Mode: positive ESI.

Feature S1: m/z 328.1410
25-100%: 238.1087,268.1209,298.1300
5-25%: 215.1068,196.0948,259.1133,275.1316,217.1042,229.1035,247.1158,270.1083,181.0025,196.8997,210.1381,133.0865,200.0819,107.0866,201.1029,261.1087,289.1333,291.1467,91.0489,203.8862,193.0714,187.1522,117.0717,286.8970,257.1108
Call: Neutral losses: CH2O to 298.1300, C2H4O2 to 268.1209. Observed at 313 s.

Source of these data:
Organism or sample type: Mus musculus
MS platform: impact
This injection: health: healthy; method: C18 RP-UHPLC, Bruker Maxis Impact, positive ESI; extract: methanol-water (1:1); material: caecum tissue
Dataset: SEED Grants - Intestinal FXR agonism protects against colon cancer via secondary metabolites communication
Tags: SEED Grants, Mouse, GNPS, Metabolomics
